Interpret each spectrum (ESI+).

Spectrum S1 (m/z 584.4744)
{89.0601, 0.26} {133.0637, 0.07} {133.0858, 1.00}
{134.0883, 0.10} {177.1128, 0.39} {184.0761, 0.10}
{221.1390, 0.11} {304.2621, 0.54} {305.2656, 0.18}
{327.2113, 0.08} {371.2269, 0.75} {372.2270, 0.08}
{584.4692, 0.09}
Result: Ion formula probably C30H66NO9+. Observed at 509 s.

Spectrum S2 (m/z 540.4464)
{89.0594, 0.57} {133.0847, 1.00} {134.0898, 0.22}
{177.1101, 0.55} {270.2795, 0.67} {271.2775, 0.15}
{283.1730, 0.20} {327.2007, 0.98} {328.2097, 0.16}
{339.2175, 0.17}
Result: Ion formula C28H62NO8+; adduct and structure open. A better scan would help confirm this. Observed at 511 s.

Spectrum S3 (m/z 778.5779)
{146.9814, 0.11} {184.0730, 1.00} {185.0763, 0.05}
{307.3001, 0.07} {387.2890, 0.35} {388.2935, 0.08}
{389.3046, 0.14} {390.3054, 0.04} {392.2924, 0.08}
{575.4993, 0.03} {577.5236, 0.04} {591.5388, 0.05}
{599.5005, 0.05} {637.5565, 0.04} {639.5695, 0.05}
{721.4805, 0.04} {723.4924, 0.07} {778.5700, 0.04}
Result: Ion formula probably C45H81NO7P+. Observed at 556 s.

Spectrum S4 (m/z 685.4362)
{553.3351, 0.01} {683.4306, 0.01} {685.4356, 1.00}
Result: Ion formula C42H63NaO4P+; adduct and structure open. Another ion of the same compound would help confirm this. Observed at 707 s.

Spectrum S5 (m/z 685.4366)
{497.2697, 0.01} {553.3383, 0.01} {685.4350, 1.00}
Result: [M+Na]+ of C42H63O4P, probably Tris(2,4-di-tert-butylphenyl)phosphate, CC(C)(C)c1ccc(OP(=O)(Oc2ccc(C(C)(C)C)cc2C(C)(C)C)Oc2ccc(C(C)(C)C)cc2C(C)(C)C)c(C(C)(C)C)c1. Likely class: Organic phosphoric acids and derivatives. Another ion of the same compound would help confirm this. Observed at 708 s.

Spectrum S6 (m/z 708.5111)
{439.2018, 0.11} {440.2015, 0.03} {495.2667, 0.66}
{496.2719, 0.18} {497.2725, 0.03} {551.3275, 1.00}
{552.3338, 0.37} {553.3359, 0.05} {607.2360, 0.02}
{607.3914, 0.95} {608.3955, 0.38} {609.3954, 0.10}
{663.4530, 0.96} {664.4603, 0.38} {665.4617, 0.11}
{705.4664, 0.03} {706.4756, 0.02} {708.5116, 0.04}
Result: Precursor loses C2H7N to 663.4530. Ranked ion formulas (unconfirmed): C44H71NO4P+, score 0.09. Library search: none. Observed at 709 s.

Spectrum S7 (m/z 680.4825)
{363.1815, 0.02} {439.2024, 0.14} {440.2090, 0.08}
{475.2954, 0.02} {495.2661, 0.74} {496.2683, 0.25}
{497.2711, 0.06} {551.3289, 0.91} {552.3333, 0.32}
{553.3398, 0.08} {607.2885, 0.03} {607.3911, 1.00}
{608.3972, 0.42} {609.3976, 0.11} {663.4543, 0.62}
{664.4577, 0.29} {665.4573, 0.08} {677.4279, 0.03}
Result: Precursor loses NH3 to 663.4543. [M+NH4]+ of C42H63O4P, probably Tris(2,4-di-tert-butylphenyl)phosphate, CC(C)(C)c1ccc(OP(=O)(Oc2ccc(C(C)(C)C)cc2C(C)(C)C)Oc2ccc(C(C)(C)C)cc2C(C)(C)C)c(C(C)(C)C)c1. Observed at 709 s.
Possible structures for C42H63O4P [M+NH4]+ (probability): 0.80 Tris(2,4-di-tert-butylphenyl)phosphate, CC(C)(C)c1ccc(OP(=O)(Oc2ccc(C(C)(C)C)cc2C(C)(C)C)Oc2ccc(C(C)(C)C)cc2C(C)(C)C)c(C(C)(C)C)c1 | 0.20 not listed

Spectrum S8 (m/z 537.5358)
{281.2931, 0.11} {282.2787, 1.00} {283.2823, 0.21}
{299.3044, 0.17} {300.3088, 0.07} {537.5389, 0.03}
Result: Tentatively N-[2-(hexadecanoylamino)ethyl]hexadecanamide, CCCCCCCCCCCCCCCC(=O)NCCNC(=O)CCCCCCCCCCCCCCC or a related isomer (C34H68N2O2, [M+H]+). Likely class: Fatty Acyls. A better scan would help confirm this. Observed at 720 s.
Possible structures for C34H68N2O2 [M+H]+ (probability): 0.66 N-[2-(hexadecanoylamino)ethyl]hexadecanamide, CCCCCCCCCCCCCCCC(=O)NCCNC(=O)CCCCCCCCCCCCCCC | 0.34 not listed

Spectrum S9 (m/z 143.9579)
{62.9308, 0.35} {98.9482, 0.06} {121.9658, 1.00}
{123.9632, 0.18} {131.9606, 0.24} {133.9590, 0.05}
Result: Reads as inorganic or metal-containing ion. Observed at 779 s.

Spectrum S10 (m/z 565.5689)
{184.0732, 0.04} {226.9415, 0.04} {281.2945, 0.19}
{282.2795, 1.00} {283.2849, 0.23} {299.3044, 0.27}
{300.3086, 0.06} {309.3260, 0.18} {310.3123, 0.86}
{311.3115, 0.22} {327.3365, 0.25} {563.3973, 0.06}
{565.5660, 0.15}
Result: Tentatively N-[2-(hexadecanoylamino)ethyl]octadecanamide, CCCCCCCCCCCCCCCCCC(=O)NCCNC(=O)CCCCCCCCCCCCCCC or a related isomer (C36H72N2O2, [M+H]+). Likely class: Fatty Acyls. Observed at 787 s.
Possible structures for C36H72N2O2 [M+H]+ (probability): 0.65 N-[2-(hexadecanoylamino)ethyl]octadecanamide, CCCCCCCCCCCCCCCCCC(=O)NCCNC(=O)CCCCCCCCCCCCCCC | 0.35 not listed

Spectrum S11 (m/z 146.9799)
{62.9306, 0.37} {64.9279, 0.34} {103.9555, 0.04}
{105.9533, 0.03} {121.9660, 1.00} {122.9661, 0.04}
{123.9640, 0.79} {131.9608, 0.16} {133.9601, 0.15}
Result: Reads as inorganic or metal-containing ion. Observed at 788 s.

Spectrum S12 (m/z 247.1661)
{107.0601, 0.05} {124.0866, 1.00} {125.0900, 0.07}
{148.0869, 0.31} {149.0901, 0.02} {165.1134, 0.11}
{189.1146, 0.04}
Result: Ion formula probably C12H19N6+. Observed at 789 s.

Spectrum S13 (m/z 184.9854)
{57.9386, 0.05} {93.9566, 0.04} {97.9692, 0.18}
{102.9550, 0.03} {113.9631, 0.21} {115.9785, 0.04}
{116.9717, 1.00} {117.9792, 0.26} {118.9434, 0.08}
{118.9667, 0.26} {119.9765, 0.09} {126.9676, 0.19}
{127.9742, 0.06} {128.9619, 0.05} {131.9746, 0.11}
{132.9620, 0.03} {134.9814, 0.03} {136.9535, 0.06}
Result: Reads as inorganic or metal-containing ion. Observed at 795 s.

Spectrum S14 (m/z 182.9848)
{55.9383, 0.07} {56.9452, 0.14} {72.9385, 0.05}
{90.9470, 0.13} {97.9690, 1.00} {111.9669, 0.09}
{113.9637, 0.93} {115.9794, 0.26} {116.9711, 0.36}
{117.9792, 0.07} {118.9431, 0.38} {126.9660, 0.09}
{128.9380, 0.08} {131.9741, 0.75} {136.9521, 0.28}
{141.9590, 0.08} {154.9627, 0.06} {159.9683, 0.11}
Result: Reads as inorganic or metal-containing ion. Observed at 800 s.

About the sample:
Source given for the study: food metagenome
Instrument: maXis
Method: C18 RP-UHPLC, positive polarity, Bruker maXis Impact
Treatment: raw
Material: marinated chicken breast, foster farms
Extract: ethanol
Project: GFOP - Food - Plate5 meat
MassIVE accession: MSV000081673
